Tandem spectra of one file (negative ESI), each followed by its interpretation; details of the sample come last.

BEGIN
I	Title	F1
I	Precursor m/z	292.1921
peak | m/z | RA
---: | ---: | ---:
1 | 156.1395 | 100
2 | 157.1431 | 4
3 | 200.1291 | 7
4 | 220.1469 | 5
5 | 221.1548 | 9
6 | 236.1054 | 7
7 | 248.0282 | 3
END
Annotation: [M-H]- of C17H27NO3, probably Nonivamide, CCCCCCCCC(=O)NCc1ccc(O)c(OC)c1. Likely class: Phenols. Estimated probability 0.74. Collision energy 27.5.
Possible structures for C17H27NO3 [M-H]- (probability): Nonivamide, CCCCCCCCC(=O)NCc1ccc(O)c(OC)c1, p=0.74; Nordihydrocapsaicin, COc1cc(CNC(=O)CCCCCC(C)C)ccc1O, p=0.16; not listed, p=0.10
Annotated peaks: 221.1548 C14H21O2- loss of C3H5NO; 200.1291 C10H18NO3- loss of C7H8; 156.1395 C9H18NO- (piece *NC(=O)CCCCCCCC)

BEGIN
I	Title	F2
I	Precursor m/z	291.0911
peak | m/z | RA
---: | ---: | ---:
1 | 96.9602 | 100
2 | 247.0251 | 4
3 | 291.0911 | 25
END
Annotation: C12H19O6S-; most likely C12H20O6S as [M-H]-. No structure assigned. Estimated probability 0.89. Collision energy 27.5.
Annotated peaks: 291.0911 C12H19O6S- precursor; 96.9602 HO4S-

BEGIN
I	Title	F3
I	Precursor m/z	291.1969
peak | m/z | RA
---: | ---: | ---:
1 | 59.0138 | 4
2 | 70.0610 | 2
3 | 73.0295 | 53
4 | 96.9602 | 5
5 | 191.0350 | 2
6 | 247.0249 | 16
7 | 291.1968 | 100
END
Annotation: Small ions: 73.0295 C3H5O2-, 59.0138 C2H3O2-. Formula: undetermined. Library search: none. Collision energy 27.5.

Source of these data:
Study organism: Syzygium hancei
Acquired on: Q Exactive
Dataset: Reference metabolome of Syzygium hancei, several tissues, redundant spectra removed
